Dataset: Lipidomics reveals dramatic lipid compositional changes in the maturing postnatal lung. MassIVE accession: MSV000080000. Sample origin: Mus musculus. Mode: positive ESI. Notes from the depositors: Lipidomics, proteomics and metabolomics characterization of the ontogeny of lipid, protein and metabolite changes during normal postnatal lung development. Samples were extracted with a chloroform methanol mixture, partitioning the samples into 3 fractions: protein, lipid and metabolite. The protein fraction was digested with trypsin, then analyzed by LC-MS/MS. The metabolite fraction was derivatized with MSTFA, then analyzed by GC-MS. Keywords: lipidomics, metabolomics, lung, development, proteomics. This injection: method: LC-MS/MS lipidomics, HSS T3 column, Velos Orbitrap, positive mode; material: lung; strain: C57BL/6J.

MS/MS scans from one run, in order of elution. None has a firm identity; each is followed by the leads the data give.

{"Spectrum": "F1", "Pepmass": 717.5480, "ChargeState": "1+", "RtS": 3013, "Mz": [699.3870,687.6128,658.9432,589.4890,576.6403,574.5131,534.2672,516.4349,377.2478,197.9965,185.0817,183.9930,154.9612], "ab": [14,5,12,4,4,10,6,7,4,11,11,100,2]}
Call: Formula candidates: C39H78N2O7P+, score 0.30. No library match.

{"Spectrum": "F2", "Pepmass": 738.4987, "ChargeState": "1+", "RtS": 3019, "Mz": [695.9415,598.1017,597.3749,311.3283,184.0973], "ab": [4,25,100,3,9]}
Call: Formula candidates: C39H74NNaO8P+, score 0.13. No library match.

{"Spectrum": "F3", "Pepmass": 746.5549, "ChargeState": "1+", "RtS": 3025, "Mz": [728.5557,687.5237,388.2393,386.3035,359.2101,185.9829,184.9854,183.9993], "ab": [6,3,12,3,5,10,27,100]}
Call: Formula candidates: C41H82NO6P2+, score 0.45. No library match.

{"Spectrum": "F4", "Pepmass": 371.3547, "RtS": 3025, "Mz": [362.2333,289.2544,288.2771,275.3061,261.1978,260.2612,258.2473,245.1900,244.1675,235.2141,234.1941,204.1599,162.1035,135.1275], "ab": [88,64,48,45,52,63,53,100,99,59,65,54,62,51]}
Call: No formula scored well. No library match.

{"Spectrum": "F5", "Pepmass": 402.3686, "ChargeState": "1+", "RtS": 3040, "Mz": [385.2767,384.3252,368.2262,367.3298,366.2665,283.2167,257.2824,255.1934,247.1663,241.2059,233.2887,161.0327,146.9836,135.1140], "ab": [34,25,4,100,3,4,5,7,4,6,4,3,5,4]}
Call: Composition C27H48NO+; not identified further. A better scan would help confirm this.

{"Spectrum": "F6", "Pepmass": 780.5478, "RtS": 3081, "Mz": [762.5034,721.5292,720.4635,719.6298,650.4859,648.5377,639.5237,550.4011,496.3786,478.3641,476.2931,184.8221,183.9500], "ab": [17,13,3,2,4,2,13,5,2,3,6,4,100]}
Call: Best ion formula, uncertain: C44H79NO8P+. Some main peaks are unassigned, so the spectrum may be mixed.

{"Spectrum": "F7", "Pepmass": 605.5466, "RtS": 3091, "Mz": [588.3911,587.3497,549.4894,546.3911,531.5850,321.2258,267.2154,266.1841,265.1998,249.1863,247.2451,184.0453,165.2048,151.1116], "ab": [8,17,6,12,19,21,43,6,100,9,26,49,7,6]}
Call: Best ion formula, uncertain: C39H73O4+. Some main peaks are unassigned, so the spectrum may be mixed.

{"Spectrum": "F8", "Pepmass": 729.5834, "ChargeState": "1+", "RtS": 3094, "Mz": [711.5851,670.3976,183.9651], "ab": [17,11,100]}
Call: Formula candidates: C41H82N2O6P+, score 0.11. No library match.

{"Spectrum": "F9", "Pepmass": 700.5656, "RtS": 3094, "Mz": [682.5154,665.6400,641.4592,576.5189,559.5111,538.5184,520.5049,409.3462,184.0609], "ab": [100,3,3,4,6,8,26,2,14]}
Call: Best ion formula, uncertain: C40H78NO8+. Some main peaks are unassigned, so the spectrum may be mixed.

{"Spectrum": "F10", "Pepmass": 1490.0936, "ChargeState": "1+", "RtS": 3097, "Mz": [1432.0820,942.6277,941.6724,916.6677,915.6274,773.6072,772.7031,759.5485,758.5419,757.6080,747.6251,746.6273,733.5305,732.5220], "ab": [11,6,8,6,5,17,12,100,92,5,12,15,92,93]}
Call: Best ion formula, uncertain: C80H160N2NaO16P2+. This ion alone may not settle the call. Some main peaks are unassigned, so the spectrum may be mixed.

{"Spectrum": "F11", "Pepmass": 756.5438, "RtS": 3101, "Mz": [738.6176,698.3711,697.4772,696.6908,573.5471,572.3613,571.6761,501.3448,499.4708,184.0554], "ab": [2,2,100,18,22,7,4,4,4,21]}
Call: A weak lead: PC 32:0, C40H80NO8P, [M+Na]+.
Peak formulas, by exact mass: m/z 499.4708 C31H63O4+ | m/z 697.4772 C37H71NaO8P+ (loss of C3H9N)

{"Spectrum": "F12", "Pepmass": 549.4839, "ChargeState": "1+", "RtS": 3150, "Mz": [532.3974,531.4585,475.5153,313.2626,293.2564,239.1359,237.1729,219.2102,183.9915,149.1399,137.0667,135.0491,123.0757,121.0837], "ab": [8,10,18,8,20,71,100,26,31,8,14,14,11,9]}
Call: Composition C35H65O4+; not identified further. A better scan would help confirm this. Some main peaks are unassigned, so the spectrum may be mixed.

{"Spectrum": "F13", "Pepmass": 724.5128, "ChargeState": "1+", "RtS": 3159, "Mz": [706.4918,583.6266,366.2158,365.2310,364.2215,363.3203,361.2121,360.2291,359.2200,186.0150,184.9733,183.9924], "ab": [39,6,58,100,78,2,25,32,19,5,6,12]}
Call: Best ion formula, uncertain: C41H73NO7P+. What was isolated is the M+2 isotope of that ion.

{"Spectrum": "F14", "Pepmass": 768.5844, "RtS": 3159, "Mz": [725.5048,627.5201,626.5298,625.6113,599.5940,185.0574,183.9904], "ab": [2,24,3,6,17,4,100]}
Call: C44H83NO7P+; most likely C44H84NO8P as [M+H-H2O]+. No structure assigned.
Peak formulas, by exact mass: m/z 183.9904 C7H5O4P+• | m/z 599.5940 C38H79O4+ | m/z 625.6113 C40H81O4+

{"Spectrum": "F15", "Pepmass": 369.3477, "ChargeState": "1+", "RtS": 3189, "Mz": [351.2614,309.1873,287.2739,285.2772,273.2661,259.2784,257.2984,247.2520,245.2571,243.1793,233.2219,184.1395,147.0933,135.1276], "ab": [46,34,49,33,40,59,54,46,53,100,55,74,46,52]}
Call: Composition C27H45+; not identified further. A better scan would help confirm this. Some main peaks are unassigned, so the spectrum may be mixed.

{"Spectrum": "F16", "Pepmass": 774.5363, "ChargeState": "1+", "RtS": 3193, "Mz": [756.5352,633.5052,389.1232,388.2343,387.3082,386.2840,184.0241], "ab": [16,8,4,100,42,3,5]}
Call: Composition C45H77NO7P+; not identified further. Likely class: Glycerophospholipids. A better scan would help confirm this.

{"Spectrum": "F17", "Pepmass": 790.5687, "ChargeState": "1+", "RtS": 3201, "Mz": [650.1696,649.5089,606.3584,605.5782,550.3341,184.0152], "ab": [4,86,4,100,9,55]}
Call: Best ion formula, uncertain: C46H81NO7P+.
Peak formulas, by exact mass: m/z 184.0152 C7H7NO3P+

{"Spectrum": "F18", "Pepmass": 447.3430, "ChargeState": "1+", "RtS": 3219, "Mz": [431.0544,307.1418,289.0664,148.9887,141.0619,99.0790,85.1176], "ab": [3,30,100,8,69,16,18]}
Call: Best ion formula, uncertain: C28H47O4+. Some main peaks are unassigned, so the spectrum may be mixed.

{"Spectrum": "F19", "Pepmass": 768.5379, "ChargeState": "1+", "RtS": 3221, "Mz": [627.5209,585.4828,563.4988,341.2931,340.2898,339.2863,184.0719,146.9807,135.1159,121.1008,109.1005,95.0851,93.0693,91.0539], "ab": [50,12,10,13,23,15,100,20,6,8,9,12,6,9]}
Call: Neutral losses: C2H8NO4P to 627.5209. Fragments with one fitting formula: 135.1159 C10H15+, 121.1008 C9H13+, 109.1005 C8H13+, 95.0851 C7H11+, 93.0693 C7H9+, 91.0539 C7H7+. No formula scored well. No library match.

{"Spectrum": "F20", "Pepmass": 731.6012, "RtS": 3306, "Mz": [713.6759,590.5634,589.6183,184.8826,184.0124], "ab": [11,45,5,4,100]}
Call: Formula candidates: C41H84N2O6P+, score 0.09. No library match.

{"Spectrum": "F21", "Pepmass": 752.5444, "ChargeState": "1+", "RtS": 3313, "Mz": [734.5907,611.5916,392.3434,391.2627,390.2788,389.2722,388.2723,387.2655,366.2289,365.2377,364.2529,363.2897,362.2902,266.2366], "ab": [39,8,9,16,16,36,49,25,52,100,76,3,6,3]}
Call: Best ion formula, uncertain: C43H77NO7P+. What was isolated is the M+2 isotope of that ion.

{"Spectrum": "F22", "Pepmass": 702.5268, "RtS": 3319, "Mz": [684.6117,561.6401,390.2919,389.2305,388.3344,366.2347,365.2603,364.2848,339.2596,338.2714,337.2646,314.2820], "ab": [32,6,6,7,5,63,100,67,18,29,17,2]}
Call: Best ion formula, uncertain: C39H75NO7P+. What was isolated is the M+2 isotope of that ion.

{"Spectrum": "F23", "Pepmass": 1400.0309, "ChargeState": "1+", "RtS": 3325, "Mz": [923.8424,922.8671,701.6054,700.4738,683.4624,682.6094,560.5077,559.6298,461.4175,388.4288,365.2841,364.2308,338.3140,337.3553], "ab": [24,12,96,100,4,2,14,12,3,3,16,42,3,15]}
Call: Best ion formula, uncertain: C78H149N2O14P2+. This ion alone may not settle the call. Some main peaks are unassigned, so the spectrum may be mixed.

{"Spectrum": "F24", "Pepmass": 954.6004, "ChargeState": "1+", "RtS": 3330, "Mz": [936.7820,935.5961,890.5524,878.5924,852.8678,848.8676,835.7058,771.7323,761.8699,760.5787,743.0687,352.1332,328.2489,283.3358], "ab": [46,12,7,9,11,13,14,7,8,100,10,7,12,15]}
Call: Best ion formula, uncertain: C51H89NO13P+.

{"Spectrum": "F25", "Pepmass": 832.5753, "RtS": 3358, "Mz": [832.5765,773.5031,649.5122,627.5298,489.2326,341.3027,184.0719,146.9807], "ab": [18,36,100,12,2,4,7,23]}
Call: C46H84NNaO8P+; most likely C46H84NO8P as [M+Na]+. No structure assigned.
Peak formulas, by exact mass: m/z 146.9807 C2H5NaO4P+ | m/z 773.5031 C43H75NaO8P+ (loss of C3H9N) | m/z 832.5765 precursor

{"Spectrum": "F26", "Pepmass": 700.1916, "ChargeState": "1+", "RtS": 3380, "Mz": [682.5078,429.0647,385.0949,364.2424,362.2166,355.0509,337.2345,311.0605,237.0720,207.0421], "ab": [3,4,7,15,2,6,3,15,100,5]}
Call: Formula candidates: C30H35N3NaO15+, score 0.08. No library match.

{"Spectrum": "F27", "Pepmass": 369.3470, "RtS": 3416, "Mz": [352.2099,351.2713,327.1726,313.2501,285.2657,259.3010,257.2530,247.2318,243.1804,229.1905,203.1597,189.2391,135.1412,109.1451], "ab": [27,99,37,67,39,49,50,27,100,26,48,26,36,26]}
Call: Best ion formula, uncertain: C27H45+. May be an in-source fragment. Some main peaks are unassigned, so the spectrum may be mixed.

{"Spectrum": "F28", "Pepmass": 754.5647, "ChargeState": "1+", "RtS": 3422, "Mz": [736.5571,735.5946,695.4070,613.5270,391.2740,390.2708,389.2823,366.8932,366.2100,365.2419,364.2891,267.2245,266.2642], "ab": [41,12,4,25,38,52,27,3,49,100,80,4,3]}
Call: Neutral losses: H2O to 736.5571. No formula scored well. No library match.

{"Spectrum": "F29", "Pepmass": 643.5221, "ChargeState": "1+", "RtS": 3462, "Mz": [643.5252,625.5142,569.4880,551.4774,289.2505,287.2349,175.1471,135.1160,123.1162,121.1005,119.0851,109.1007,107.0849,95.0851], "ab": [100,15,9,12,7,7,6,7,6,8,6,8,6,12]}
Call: Best ion formula, uncertain: C41H71O5+.
Peak formulas, by exact mass: m/z 95.0851 C7H11+ | m/z 107.0849 C8H11+ | m/z 109.1007 C8H13+ | m/z 119.0851 C9H11+ | m/z 121.1005 C9H13+ | m/z 123.1162 C9H15+ | m/z 135.1160 C10H15+ | m/z 175.1471 C13H19+ | m/z 287.2349 C20H31O+ | m/z 289.2505 C20H33O+ | m/z 551.4774 C38H63O2+ (loss of C3H8O3) | m/z 569.4880 C38H65O3+ (loss of C3H6O2) | m/z 625.5142 C41H69O4+ (loss of H2O) | m/z 643.5252 precursor
